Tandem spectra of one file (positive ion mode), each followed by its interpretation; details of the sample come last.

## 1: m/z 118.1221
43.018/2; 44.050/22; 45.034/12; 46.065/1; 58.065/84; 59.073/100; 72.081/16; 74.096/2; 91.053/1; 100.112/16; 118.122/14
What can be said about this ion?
[M+H]+ of C6H15NO, probably N,N-Diethylethanolamine, CCN(CC)CCO. Estimated probability 0.80.
Chance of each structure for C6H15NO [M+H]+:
- 0.80 N,N-Diethylethanolamine, CCN(CC)CCO
- 0.20 other
Peaks:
- 44.050: C2H6N+ (C4H10O lost)
- 45.034: C2H5O+ (C4H11N lost)
- 58.065: C3H8N+ (C3H8O lost)
- 72.081: C4H10N+ (C2H6O lost)
- 100.112: C6H14N+ (H2O lost)
- 118.122: precursor

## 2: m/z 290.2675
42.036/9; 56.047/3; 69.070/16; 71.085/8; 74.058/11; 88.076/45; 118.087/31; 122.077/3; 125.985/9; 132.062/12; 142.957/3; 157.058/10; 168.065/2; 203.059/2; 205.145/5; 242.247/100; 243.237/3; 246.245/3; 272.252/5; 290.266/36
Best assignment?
Tentatively N,N-bis(2-hydroxyethyl)dodecan-1-amine oxide, CCCCCCCCCCCC[N+]([O-])(CCO)CCO or a related isomer (C16H35NO3, [M+H]+). Class: Organonitrogen compounds. Estimated probability 0.59.
Chance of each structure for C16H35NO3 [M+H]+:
- 0.59 N,N-bis(2-hydroxyethyl)dodecan-1-amine oxide, CCCCCCCCCCCC[N+]([O-])(CCO)CCO
- 0.41 other
Peaks:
- 69.070: C5H9+
- 71.085: C5H11+
- 88.076: C4H10NO+
- 118.087: C5H12NO2+
- 242.247: C15H32NO+ (CH4O2 lost)
- 290.266: precursor

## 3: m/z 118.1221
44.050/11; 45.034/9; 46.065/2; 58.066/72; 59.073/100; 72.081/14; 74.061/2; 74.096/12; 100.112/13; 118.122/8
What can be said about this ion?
[M+H]+ of C6H15NO, probably N,N-Diethylethanolamine, CCN(CC)CCO. Class: Organonitrogen compounds. Estimated probability 0.80.
Chance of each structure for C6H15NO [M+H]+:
- 0.80 N,N-Diethylethanolamine, CCN(CC)CCO
- 0.20 other
Peaks:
- 44.050: C2H6N+ (C4H10O lost)
- 45.034: C2H5O+ (C4H11N lost)
- 58.066: C3H8N+ (C3H8O lost)
- 72.081: C4H10N+ (C2H6O lost)
- 74.096: C4H12N+ (C2H4O lost)
- 100.112: C6H14N+ (H2O lost)
- 118.122: precursor

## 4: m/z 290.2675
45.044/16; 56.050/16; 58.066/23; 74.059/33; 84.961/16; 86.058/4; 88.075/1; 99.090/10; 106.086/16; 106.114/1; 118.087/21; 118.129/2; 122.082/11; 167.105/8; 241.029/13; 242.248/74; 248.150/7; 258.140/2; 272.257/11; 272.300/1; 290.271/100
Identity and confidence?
Tentative composition C16H36NO3+. Estimated probability 0.85.
Peaks:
- 56.050: C3H6N+
- 58.066: C3H8N+
- 74.059: C3H8NO+
- 106.086: C4H12NO2+
- 118.087: C5H12NO2+
- 122.082: C4H12NO3+
- 242.248: C15H32NO+ (CH4O2 lost)
- 272.257: C16H34NO2+ (H2O lost)
- 290.271: precursor

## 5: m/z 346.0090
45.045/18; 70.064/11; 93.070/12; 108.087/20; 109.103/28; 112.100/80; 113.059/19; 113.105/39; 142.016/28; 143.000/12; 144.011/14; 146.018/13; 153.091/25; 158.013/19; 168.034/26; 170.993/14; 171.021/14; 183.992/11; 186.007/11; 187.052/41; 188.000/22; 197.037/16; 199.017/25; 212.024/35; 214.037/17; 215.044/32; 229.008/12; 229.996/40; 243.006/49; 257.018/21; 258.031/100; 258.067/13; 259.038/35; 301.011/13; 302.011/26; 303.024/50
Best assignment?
Fragments with one fitting formula: 109.103 C8H13+, 93.070 C7H9+, 70.064 C4H8N+. Formula: undetermined. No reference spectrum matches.

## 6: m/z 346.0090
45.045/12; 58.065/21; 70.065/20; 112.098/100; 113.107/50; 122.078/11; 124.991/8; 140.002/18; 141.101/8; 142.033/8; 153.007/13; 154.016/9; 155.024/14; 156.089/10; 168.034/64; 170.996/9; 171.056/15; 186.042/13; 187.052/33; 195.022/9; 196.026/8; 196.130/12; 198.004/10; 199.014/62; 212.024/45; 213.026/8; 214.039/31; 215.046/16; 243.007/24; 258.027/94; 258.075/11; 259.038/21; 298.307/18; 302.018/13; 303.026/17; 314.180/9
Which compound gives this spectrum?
Neutral losses: CO2 to 302.018. Fragments with one fitting formula: 113.107 C6H13N2+, 70.065 C4H8N+, 58.065 C3H8N+. Formula: undetermined. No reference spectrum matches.

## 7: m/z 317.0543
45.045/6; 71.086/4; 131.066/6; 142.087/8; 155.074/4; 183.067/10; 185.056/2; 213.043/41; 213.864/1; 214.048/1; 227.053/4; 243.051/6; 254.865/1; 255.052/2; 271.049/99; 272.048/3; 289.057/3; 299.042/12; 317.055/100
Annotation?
Neutral losses: CH2O2 to 271.049. Ranked ion formulas (unconfirmed): C12H14ClN2O6+ (score 0.09, explains 87%). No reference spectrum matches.

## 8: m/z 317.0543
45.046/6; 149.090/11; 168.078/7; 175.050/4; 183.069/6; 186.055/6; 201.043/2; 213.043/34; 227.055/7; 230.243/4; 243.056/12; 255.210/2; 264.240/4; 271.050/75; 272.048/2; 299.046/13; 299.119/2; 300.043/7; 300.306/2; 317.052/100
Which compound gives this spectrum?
Neutral losses: H2O to 299.046, CH2O2 to 271.050, C2H2O3 to 243.056. Ranked ion formulas (unconfirmed): C10H13N4O6S+ (score 0.28, explains 69%). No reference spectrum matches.

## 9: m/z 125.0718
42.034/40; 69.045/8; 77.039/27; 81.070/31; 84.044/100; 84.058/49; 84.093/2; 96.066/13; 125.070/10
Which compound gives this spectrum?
Tentative composition C6H9N2O+. A better scan would help confirm this. Estimated probability 0.76.
Peaks:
- 42.034: C2H4N+ (C4H5NO lost)
- 69.045: C3H5N2+ (C3H4O lost)
- 84.044: C4H6NO+ (C2H3N lost)
- 125.070: precursor

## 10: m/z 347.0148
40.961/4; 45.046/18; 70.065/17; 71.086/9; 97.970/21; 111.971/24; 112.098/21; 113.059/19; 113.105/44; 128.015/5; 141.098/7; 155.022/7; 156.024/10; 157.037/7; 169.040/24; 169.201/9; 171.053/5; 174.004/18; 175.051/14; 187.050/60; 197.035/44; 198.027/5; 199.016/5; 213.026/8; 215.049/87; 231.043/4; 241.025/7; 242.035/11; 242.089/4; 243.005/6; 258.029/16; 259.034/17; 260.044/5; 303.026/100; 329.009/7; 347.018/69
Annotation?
Neutral losses: CO2 to 303.026. Fragments with one fitting formula: 71.086 C5H11+, 70.065 C4H8N+. Formula: undetermined. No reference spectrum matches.

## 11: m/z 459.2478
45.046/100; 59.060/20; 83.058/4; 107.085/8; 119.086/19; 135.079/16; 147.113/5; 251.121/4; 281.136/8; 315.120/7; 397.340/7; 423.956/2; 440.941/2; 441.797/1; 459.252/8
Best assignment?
Fragments with one fitting formula: 59.060 C2H7N2+. Ranked ion formulas (unconfirmed): C25H35N2O6+ (score 0.17, explains 80%). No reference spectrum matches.

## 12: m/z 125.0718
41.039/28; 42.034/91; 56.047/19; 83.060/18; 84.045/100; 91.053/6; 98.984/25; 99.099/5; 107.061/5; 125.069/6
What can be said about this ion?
Tentative composition C6H9N2O+. Estimated probability 0.75.
Peaks:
- 41.039: C3H5+ (C3H4N2O lost)
- 42.034: C2H4N+ (C4H5NO lost)
- 83.060: C4H7N2+ (C2H2O lost)
- 84.045: C4H6NO+ (C2H3N lost)
- 107.061: C6H7N2+ (H2O lost)

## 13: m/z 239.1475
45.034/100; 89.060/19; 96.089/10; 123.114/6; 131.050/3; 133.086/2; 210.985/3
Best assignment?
Tentatively pentaethylene glycol, OCCOCCOCCOCCOCCO (C10H22O6, [M+H]+). Class: Organooxygen compounds. Estimated probability 0.65.
Chance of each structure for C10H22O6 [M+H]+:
- 0.65 pentaethylene glycol, OCCOCCOCCOCCOCCO
- 0.35 other
Peaks:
- 45.034: C2H5O+
- 89.060: C4H9O2+

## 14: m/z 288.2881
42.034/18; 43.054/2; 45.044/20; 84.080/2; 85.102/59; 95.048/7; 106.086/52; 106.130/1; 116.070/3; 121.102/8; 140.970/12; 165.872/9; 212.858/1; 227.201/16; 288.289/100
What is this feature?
Tentative composition C17H38NO2+. Estimated probability 0.76.
Chance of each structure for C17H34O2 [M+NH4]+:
- 0.30 Methyl hexadecanoate, CCCCCCCCCCCCCCCC(=O)OC
- 0.11 FA 17:0, CCCCCCCCCCCCCCCCC(=O)O
- 0.59 other
Peaks:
- 42.034: C2H4N+
- 85.102: C6H13+
- 106.086: C4H12NO2+
- 121.102: C9H13+
- 288.289: precursor

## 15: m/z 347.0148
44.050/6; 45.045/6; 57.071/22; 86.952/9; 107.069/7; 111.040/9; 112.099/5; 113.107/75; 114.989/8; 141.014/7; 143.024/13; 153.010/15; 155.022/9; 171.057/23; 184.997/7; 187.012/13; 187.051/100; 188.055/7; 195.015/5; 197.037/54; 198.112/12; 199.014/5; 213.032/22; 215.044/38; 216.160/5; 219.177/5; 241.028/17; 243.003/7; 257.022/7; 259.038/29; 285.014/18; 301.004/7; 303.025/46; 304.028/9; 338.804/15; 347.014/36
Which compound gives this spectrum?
Neutral losses: CO2 to 303.025. Fragments with one fitting formula: 113.107 C6H13N2+, 107.069 C4H11O3+, 57.071 C4H9+, 44.050 C2H6N+. Formula: undetermined. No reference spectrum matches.

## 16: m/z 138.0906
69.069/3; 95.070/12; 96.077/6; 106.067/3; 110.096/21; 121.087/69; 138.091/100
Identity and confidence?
C8H12NO+; most likely C8H11NO as [M+H]+. No structure assigned. Estimated probability 0.73.
Chance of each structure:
- 0.25 2,4,6-Trimethylpyridine 1-oxide, Cc1cc(C)[n+]([O-])c(C)c1 as [M+H]+
- 0.13 1-hydroxy-2,4,5-trimethylpyridin-1-ium, Cc1cc(C)[n+](O)cc1C as [M]+
- 0.09 1-hydroxy-2,3,6-trimethylpyridin-1-ium, Cc1ccc(C)[n+](O)c1C as [M]+
- 0.07 1-hydroxy-2,3,4-trimethylpyridin-1-ium, Cc1cc[n+](O)c(C)c1C as [M]+
- 0.04 2,3,5-trimethyl-1-oxidopyridin-1-ium, Cc1cc(C)c(C)[n+]([O-])c1 as [M+H]+
- 0.42 other
Peaks:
- 69.069: C5H9+ (C3H3NO lost)
- 110.096: C7H12N+ (CO lost)
- 138.091: precursor

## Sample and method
Organism: Homo sapiens
Mass spectrometer: 6545 Q-TOF LC/MS
Study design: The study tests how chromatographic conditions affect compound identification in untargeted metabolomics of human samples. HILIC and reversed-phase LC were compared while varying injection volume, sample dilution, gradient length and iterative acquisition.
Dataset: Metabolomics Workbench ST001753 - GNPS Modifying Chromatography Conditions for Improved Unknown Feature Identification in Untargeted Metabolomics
